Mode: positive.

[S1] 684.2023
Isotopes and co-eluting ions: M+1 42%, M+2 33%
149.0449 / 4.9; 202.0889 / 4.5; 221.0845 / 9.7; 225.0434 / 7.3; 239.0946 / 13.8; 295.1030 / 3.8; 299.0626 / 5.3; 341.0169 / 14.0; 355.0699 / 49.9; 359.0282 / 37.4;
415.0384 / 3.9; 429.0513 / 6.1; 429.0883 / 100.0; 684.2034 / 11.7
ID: Reads as siloxane background ion. (p = 0.95). It comes off at 2.4 min. Energy setting: 23.

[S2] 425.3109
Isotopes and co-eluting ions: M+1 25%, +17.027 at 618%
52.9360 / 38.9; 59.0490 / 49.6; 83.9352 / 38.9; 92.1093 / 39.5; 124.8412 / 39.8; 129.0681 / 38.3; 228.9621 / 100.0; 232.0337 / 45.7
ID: Best ion formula, uncertain: C21H45O8+. This scan alone may not settle the call. Much of the strong signal is not assigned to this ion. It comes off at 2.4 min. Energy setting: 23.

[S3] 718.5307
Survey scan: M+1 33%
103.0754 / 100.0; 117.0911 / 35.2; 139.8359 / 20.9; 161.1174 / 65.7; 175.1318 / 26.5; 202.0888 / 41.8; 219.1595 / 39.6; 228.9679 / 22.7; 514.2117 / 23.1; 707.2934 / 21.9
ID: Best ion formula, uncertain: C35H76NO13+. This spectrum alone may not be enough to confirm it. (p = 0.77). It comes off at 2.4 min. Energy setting: 23.
Peaks:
  m/z 219.1595 C11H23O4+
  m/z 161.1174 C8H17O3+
  m/z 117.0911 C6H13O2+
  m/z 103.0754 C5H11O2+
Chance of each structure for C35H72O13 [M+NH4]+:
  CCCCCCCCOCC(C)OCC(C)OCC(C)OCCOCCOCCOCCOCCOCCOCCOCCOCCO (in silico) 0.14
  something else 0.86

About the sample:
Organism or sample type: Homo sapiens
Instrument: Thermo Orbitrap Exploris 240
Material: cultured fibroblast cells
Strain: HFF-hTERT fibroblasts
Treatment: HCMV infection (TB40/E-GFP)
Time: 24 hours post infection
Sample: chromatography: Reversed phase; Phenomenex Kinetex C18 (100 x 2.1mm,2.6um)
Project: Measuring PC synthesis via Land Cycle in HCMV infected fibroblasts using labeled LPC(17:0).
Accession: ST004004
